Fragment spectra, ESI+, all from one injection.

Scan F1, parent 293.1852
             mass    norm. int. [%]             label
          70.0660                 5
          83.0613                 4
          86.0971                 9         C5H12N+
         103.0537                14           C8H7+
         110.0711                62
         111.0752                 3
         120.0804               100
         121.0835                 9
         130.0647                32          C9H8N+
         132.0782                 6
         146.1151                 7
         158.0816                 8       C7H12NO3+
         159.0918                11       C10H11N2+
         165.0771                 8
         169.0760                16
         170.0816                 4
         195.0866                 5
         251.1314                 4
What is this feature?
Ion C16H25N2O3+, likely [M+H]+ of C16H24N2O3; structure open. Likely class: Carboxylic acids and derivatives. Estimated probability 0.81. RT 223 s.
Structure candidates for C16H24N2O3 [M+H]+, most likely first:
- COC(=O)C(CC(C)C)NC(=O)C(N)Cc1ccccc1, p=0.40
- COC(=O)C(Cc1ccccc1)NC(=O)C(N)CC(C)C, p=0.06
- not listed, p=0.54

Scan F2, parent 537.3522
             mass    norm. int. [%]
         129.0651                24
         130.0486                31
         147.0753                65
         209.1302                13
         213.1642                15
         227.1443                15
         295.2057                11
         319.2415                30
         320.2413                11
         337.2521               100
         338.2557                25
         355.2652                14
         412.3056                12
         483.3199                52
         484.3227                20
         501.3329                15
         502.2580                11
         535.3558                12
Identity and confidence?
Ion formula C29H49N2O7+; adduct and structure open. RT 275 s.

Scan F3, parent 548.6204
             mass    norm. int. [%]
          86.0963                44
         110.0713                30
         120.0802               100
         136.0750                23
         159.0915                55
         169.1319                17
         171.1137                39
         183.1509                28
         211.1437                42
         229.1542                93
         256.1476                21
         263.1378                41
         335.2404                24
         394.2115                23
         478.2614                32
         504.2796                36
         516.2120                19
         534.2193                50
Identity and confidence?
Small ions: 159.0915 C10H11N2+, 86.0963 C5H12N+. RT 242 s.

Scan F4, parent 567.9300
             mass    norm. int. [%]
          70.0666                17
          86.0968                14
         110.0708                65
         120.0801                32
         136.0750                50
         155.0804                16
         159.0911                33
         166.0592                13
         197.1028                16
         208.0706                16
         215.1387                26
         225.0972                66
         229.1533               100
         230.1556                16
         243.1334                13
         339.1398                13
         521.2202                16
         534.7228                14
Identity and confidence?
Small ions: 159.0911 C10H11N2+, 110.0708 C5H8N3+, 86.0968 C5H12N+. RT 226 s.

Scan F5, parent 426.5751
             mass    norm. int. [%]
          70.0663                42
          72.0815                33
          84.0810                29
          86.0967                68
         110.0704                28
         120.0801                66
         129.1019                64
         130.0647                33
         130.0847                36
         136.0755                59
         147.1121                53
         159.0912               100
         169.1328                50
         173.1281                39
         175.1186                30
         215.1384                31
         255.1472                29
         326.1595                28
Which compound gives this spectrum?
Small ions: 173.1281 C8H17N2O2+, 159.0912 C10H11N2+, 136.0755 C8H10NO+, 130.0647 C9H8N+, 110.0704 C5H8N3+, 86.0967 C5H12N+, 84.0810 C5H10N+. RT 190 s.

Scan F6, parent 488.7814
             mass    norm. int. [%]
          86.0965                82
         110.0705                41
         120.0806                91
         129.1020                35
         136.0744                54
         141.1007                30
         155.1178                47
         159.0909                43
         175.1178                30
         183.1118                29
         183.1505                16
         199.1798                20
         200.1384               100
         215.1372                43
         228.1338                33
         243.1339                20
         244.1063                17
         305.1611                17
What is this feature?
Small ions: 159.0909 C10H11N2+, 155.1178 C8H15N2O+, 110.0705 C5H8N3+, 86.0965 C5H12N+. RT 219 s.

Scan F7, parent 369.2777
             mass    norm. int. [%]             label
          93.0698                23           C7H9+
         105.0694                21           C8H9+
         119.0840                19
         133.1001                33         C10H13+
         145.1019                37
         147.1135                30
         157.1013                24         C12H13+
         159.1166                37         C12H15+
         161.1327                20         C12H17+
         185.1318                25         C14H17+
         199.1480                31         C15H19+
         201.1624                23         C15H21+
         211.1485                28         C16H19+
         213.1633                41         C16H21+
         227.1424                23        C16H19O+
         227.1788                20         C17H23+
         239.1787                25         C18H23+
         369.2772               100       precursor
What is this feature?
Ion C25H37O2+, likely [M+H-2H2O]+ of C25H40O4; structure open. Estimated probability 0.82. RT 358 s.

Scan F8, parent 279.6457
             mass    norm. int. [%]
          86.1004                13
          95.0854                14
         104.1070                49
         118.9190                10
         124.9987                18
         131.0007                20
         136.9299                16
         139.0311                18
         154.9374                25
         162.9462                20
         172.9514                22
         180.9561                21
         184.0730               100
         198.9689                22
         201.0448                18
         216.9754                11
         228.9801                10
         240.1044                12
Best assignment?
Unknown. RT 378 s.

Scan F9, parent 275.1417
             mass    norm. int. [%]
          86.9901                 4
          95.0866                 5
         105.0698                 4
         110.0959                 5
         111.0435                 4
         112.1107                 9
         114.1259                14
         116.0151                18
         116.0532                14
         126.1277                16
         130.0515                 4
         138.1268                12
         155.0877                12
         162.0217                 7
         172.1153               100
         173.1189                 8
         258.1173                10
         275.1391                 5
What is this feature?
Tentative formulas, best first: C12H23N2O3S+ (71% of fragment height). If right, neutral C12H22N2O3S, [M+H]+. Assuming C12H23N2O3S+: main product ions: 172.1153 C9H18NS+, 162.0217 C5H8NO3S+, 155.0877 C9H15S+, 138.1268 C9H16N+, 126.1277 C8H16N+, 116.0532 C5H10NS+, 110.0959 C7H12N+, 86.9901 C3H3OS+. RT 252 s.

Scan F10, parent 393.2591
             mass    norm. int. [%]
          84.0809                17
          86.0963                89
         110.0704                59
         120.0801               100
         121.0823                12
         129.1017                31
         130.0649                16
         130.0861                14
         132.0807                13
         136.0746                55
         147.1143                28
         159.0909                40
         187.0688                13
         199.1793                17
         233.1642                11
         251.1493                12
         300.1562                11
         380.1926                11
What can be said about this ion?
Small ions: 159.0909 C10H11N2+, 132.0807 C9H10N+, 130.0861 C6H12NO2+, 130.0649 C9H8N+, 110.0704 C5H8N3+, 86.0963 C5H12N+, 84.0809 C5H10N+. RT 221 s.

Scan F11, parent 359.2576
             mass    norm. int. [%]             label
          95.0845                 6          C7H11+
         107.0856                 5          C8H11+
         147.1169                 5
         149.0929                 6
         151.0751                76        C9H11O2+
         163.1072                 5
         165.0880                 6
         173.1347                 6
         175.1129                14
         176.0811                15
         177.0909                33       C11H13O2+
         178.0926                 5
         190.0957                 6
         191.1054               100       C12H15O2+
         192.1109                12
         203.1020                 6
         205.1187                24
Which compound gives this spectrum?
Best ion formula, uncertain: C23H35O3+. This ion alone may not settle the call. Estimated probability 0.80. RT 349 s.

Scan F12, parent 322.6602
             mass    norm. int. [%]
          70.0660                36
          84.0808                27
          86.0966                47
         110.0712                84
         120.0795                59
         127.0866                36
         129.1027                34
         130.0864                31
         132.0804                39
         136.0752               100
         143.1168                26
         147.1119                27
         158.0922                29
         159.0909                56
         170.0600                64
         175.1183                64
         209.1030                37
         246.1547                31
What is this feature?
Small ions: 86.0966 C5H12N+, 84.0808 C5H10N+. RT 150 s.

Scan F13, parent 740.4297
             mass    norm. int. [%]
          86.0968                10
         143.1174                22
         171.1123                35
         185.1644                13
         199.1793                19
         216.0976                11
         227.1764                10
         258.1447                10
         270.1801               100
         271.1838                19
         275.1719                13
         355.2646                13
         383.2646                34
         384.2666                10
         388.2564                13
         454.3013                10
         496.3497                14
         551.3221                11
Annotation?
Small ions: 171.1123 C8H15N2O2+, 143.1174 C7H15N2O+, 86.0968 C5H12N+. RT 272 s.

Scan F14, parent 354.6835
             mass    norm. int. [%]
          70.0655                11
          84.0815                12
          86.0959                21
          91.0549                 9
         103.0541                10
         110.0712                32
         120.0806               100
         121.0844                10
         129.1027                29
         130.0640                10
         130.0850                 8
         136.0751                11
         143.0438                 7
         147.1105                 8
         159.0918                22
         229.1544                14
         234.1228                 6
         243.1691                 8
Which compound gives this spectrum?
Small ions: 130.0640 C9H8N+, 103.0541 C8H7+, 86.0959 C5H12N+, 70.0655 C4H8N+. RT 220 s.

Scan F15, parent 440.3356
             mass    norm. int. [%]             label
         147.1150                 6
         159.1149                 6
         161.1327                 5         C12H17+
         185.1307                 7
         187.1457                 4
         199.1469                 7         C15H19+
         213.1621                11
         227.1426                 8        C16H19O+
         227.1755                 6
         259.1688                 7
         299.2566                17       C18H35O3+
         319.2386                 6
         337.2525                15        C24H33O+
         338.2570                 7
         369.2777               100 C25H37O2+ (loss of H9NO3)
         370.2812                33
         371.2826                 5
         387.2892                13 C25H39O3+ (loss of 2 H2O + NH3)
Annotation?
[M+NH4]+ of C25H42O5; probably Cholic Acid, Methyl Ester, COC(=O)CCC(C)C1CCC2C3C(O)CC4CC(O)CCC4(C)C3CC(O)C12C or a near isomer. Estimated probability 0.89. RT 358 s.
Structure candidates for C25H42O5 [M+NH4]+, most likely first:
- Cholic Acid, Methyl Ester, COC(=O)CCC(C)C1CCC2C3C(O)CC4CC(O)CCC4(C)C3CC(O)C12C, p=0.27
- CC(CC(C)C1CCC2C3C(O)CC4CC(O)CCC4(C)C3CC(O)C12C)C(=O)O, p=0.06
- COC(=O)CCC(C)C1CC(O)C2C3C(O)CC4CC(O)CCC4(C)C3CCC12C, p=0.03
- not listed, p=0.64

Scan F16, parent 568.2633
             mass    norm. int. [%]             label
          70.0653                18          C4H8N+
          86.0962                41         C5H12N+
         110.0705                62         C5H8N3+
         120.0804                55
         129.1017                22
         136.0742                37        C6H8N4+•
         159.0909                42       C10H11N2+
         185.1645                16      C10H21N2O+
         197.0996                22
         208.0704                15      C9H10N3O3+
         215.1394                24     C10H19N2O3+
         225.0974                57      C9H13N4O3+
         228.1322                17
         229.1539               100     C11H21N2O3+
         243.1336                19     C11H19N2O4+
         302.1495                45     C16H20N3O3+
         324.1498                15     C10H22N5O7+
         535.2263                16    C24H33N5O9+•
Annotation?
Best ion formula, uncertain: C25H38N5O10+. This spectrum alone may not be enough to confirm it. Estimated probability 0.59. RT 228 s.

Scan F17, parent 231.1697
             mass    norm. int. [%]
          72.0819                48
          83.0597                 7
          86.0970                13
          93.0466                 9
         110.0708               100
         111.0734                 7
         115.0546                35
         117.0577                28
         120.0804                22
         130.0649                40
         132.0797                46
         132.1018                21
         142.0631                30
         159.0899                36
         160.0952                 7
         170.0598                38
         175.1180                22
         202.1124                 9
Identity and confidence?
Ion C11H23N2O3+, likely [M+H]+ of C11H22N2O3; structure open. RT 137 s.

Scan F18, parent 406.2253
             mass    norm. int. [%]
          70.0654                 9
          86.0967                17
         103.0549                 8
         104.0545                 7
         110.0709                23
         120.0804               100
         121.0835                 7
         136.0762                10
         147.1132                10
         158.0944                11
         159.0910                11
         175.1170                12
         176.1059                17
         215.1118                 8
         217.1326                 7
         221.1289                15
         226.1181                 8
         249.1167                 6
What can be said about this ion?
Small ions: 159.0910 C10H11N2+, 110.0709 C5H8N3+, 86.0967 C5H12N+, 70.0654 C4H8N+. RT 220 s.

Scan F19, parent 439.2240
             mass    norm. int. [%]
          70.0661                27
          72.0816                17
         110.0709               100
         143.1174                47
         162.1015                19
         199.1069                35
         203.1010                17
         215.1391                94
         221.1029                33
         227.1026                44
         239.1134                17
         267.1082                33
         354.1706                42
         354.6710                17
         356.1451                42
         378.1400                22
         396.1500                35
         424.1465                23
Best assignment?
Small ions: 162.1015 C9H12N3+, 143.1174 C7H15N2O+, 110.0709 C5H8N3+. RT 135 s.

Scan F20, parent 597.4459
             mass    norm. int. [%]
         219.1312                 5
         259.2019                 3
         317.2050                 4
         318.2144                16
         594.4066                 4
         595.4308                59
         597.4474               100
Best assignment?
Tentative formulas, best first: C33H61N2O7+ (78% of fragment height). RT 542 s.

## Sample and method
Species: Mus musculus
MS platform: impact
Run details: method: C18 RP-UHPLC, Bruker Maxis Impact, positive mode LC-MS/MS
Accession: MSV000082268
